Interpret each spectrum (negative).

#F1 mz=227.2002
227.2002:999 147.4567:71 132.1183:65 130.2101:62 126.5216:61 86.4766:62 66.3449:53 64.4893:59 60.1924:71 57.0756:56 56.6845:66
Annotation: Tentative composition C14H27O2-. A better scan would help confirm this. Elutes at 20.1 min. Energy setting: 35.

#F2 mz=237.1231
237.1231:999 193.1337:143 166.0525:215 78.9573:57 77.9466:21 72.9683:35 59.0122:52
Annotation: Tentative composition C12H17N2O3-. A better scan would help confirm this. Elutes at 20.2 min. Energy setting: 35.

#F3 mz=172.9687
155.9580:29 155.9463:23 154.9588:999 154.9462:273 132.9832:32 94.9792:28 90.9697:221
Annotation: Likely inorganic or metal-containing ion. Estimated probability 0.80. Elutes at 20.3 min. Energy setting: 35.

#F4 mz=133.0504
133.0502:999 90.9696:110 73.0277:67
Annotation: Tentative composition C5H9O4-. A better scan would help confirm this. Elutes at 20.4 min. Energy setting: 35.

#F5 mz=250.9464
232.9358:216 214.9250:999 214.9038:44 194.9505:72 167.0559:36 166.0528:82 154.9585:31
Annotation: Likely inorganic or metal-containing ion. Estimated probability 0.80. Elutes at 20.4 min. Energy setting: 35.

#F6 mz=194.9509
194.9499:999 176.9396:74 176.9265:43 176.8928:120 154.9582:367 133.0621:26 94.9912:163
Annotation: Likely inorganic or metal-containing ion. Estimated probability 0.80. Elutes at 20.4 min. Energy setting: 35.

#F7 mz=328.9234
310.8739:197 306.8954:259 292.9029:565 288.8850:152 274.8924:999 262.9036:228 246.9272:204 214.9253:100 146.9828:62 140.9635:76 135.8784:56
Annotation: Likely inorganic or metal-containing ion. Estimated probability 0.80. Elutes at 20.4 min. Energy setting: 35.

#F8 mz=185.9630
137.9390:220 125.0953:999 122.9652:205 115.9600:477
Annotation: Likely inorganic or metal-containing ion. A better scan would help confirm this. Estimated probability 0.78. Elutes at 20.6 min. Energy setting: 35.

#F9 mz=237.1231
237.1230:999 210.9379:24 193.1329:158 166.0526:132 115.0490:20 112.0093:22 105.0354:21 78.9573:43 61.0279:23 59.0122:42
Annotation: Tentative composition C12H17N2O3-. A better scan would help confirm this. Elutes at 20.6 min. Energy setting: 35.

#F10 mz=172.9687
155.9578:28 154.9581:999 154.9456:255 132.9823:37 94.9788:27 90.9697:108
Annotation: Likely inorganic or metal-containing ion. Estimated probability 0.80. Elutes at 20.7 min. Energy setting: 35.

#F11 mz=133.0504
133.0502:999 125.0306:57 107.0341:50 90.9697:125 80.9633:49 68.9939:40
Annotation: Tentative composition C5H9O4-. Elutes at 20.8 min. Energy setting: 35.

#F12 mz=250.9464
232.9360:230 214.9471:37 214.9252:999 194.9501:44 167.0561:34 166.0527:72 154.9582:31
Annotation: Likely inorganic or metal-containing ion. Estimated probability 0.80. Elutes at 20.8 min. Energy setting: 35.

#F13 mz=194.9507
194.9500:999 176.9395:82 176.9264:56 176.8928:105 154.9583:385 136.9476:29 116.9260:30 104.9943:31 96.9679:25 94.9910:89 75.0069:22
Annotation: Likely inorganic or metal-containing ion. Estimated probability 0.80. Elutes at 20.8 min. Energy setting: 35.

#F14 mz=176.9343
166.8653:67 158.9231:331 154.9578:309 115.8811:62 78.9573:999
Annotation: Likely inorganic or metal-containing ion. Estimated probability 0.80. Elutes at 20.8 min. Energy setting: 35.

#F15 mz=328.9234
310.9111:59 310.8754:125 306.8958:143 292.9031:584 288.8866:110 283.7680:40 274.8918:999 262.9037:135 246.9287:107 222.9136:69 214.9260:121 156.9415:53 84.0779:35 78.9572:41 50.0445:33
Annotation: Likely inorganic or metal-containing ion. Estimated probability 0.80. Elutes at 20.8 min. Energy setting: 35.

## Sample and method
Source: Mus musculus
Mass spectrometer: Thermo Q Exactive Orbitrap
Treatment: 13C-glucose infusion of dam for 3 hours
Time: embryonic day 18
Genotype: wild type dam
Material: fetal brain
Health: normal pregnancy (euglycemic)
Sample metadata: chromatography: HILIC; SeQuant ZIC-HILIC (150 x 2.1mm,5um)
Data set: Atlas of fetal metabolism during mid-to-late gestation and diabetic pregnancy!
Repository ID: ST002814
